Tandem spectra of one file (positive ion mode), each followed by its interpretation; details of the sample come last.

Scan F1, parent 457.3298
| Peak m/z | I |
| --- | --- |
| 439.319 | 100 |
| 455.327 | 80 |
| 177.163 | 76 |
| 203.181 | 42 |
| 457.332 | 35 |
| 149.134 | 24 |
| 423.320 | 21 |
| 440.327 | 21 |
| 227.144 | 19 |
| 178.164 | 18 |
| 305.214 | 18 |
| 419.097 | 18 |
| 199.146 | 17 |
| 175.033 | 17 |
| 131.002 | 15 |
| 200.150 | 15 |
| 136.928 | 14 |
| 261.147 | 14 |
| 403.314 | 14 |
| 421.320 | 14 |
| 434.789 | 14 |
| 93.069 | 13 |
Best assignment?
Best ion formula, uncertain: C29H45O4+. Retention 512 s.

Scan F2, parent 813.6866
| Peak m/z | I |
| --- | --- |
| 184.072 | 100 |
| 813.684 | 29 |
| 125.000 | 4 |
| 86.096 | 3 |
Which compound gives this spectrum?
Tentatively the lipid SM 42:2;O2 (C47H93N2O6P, [M+H]+). This scan alone may not settle the call. Confidence 0.69. Retention 565 s.
Peak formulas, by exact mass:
- 184.072 C5H15NO4P+

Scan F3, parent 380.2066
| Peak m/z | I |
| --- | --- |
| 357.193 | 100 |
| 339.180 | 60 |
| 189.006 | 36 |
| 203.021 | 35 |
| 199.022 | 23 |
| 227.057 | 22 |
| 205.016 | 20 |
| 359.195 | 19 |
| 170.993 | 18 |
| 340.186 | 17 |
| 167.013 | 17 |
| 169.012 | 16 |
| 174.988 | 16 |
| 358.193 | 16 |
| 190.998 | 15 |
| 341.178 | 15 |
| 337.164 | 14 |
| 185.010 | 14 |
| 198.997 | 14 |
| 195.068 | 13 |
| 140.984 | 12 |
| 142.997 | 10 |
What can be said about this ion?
Likely metal adduct ion. Confidence 0.67. Retention 629 s.

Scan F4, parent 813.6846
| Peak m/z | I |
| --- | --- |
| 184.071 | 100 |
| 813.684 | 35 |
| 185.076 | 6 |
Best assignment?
Tentatively the lipid SM 42:2;O2 (C47H93N2O6P, [M+H]+). This scan alone may not settle the call. Confidence 0.60. Retention 633 s.
Peak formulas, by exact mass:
- 813.684 precursor
- 184.071 C5H15NO4P+

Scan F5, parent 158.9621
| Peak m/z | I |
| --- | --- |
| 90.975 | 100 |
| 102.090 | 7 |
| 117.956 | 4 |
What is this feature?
Likely inorganic or metal-containing ion. Confidence 0.80. Retention 755 s.

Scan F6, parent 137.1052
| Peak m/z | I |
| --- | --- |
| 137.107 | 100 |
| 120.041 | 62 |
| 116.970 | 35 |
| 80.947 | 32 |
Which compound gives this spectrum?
Best ion formula, uncertain: C8H13N2+. This scan alone may not settle the call. Retention 794 s.

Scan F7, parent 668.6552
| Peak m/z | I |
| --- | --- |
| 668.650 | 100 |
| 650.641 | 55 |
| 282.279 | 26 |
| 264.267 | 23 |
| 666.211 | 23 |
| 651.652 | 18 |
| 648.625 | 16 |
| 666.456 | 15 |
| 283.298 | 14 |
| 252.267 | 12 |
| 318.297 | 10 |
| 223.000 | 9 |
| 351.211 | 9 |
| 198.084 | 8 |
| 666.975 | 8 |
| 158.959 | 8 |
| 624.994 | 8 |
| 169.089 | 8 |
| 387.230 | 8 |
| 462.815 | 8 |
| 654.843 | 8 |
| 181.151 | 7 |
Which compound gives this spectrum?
Tentatively the lipid Cer 42:0;O3 (C42H85NO4, [M+H]+). Retention 809 s.

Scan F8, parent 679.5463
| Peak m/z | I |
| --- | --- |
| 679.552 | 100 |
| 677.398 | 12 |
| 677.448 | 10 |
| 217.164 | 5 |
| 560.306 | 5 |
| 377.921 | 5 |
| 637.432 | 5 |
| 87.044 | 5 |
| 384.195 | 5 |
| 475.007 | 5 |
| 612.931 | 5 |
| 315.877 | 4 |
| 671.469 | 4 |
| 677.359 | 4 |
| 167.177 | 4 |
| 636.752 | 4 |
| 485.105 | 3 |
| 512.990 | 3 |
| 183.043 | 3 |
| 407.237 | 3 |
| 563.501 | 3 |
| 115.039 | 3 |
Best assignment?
Small ions: 167.177 C12H23+, 87.044 C4H7O2+. Retention 850 s.

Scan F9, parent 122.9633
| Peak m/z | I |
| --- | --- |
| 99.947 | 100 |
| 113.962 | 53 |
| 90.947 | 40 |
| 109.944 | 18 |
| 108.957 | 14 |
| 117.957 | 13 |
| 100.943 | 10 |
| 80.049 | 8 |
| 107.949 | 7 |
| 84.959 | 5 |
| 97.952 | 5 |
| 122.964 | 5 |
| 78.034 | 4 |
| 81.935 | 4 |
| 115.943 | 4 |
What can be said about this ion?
Reads as iron adduct ion (FeC3H3N2+). Confidence 0.94. Retention 897 s.

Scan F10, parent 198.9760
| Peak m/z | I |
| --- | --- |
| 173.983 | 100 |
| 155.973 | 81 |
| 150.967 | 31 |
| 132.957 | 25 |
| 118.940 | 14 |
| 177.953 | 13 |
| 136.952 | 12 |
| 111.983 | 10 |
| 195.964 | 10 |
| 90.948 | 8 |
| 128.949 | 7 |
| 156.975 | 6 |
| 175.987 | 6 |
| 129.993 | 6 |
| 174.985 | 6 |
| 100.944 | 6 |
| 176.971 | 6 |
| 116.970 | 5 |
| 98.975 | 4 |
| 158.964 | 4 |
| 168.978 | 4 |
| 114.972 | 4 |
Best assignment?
Likely inorganic or metal-containing ion. This scan alone may not settle the call. Confidence 0.77. Retention 898 s.

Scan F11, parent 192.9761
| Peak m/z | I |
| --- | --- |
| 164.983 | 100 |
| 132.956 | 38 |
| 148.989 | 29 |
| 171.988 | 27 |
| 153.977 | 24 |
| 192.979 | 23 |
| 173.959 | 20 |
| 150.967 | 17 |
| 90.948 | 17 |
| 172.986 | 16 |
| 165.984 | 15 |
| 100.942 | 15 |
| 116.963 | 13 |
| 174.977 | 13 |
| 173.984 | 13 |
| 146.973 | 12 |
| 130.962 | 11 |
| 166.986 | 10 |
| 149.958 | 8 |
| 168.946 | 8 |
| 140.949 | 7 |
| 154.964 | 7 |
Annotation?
Precursor loses CO to 164.983, C2H4O2 to 132.956. Retention 900 s.

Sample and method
Species: Mus musculus
Instrument: maXis
Study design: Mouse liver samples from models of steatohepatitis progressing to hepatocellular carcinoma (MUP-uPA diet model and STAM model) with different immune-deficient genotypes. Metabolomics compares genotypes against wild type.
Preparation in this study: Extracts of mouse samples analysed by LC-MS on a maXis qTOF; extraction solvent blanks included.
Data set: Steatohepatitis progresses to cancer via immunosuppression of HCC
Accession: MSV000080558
